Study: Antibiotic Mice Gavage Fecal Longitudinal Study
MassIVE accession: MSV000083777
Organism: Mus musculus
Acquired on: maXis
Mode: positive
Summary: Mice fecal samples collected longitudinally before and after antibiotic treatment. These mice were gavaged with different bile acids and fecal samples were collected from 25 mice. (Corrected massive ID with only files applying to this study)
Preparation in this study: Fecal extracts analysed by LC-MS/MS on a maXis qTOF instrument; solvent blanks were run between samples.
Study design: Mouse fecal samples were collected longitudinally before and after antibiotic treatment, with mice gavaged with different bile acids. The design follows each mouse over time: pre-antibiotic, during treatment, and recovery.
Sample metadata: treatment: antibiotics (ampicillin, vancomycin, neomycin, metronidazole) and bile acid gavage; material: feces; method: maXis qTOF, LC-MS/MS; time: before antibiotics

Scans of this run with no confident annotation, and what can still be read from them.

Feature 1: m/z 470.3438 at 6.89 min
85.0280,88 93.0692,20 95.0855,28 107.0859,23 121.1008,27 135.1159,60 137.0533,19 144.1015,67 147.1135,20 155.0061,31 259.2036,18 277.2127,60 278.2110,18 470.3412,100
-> Small ions: 135.1159 C10H15+, 121.1008 C9H13+, 107.0859 C8H11+, 95.0855 C7H11+, 93.0692 C7H9+, 85.0280 C4H5O2+.

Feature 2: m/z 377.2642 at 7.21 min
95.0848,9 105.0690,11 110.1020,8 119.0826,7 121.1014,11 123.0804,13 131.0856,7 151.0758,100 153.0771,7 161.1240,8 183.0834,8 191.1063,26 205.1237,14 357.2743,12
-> Small ions: 131.0856 C10H11+, 121.1014 C9H13+, 105.0690 C8H9+, 95.0848 C7H11+. Formula candidates: C18H37N2O6+ 0.14.

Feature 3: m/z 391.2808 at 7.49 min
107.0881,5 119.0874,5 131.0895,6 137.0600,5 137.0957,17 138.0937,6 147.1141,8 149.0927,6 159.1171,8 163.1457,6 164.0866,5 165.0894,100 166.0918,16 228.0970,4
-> Tentative composition C24H39O4+. A better scan would help confirm this.

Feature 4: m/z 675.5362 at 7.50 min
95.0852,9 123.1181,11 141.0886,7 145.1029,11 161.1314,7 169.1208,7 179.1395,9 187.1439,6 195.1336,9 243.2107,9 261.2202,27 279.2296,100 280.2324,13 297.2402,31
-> Small ions: 161.1314 C12H17+, 95.0852 C7H11+.

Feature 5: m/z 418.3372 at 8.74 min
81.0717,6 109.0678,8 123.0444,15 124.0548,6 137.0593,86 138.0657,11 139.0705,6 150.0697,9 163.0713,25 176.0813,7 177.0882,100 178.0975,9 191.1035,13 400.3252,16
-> Neutral losses: H2O to 400.3252. Small ions: 138.0657 C6H8N3O+, 123.0444 C7H7O2+.
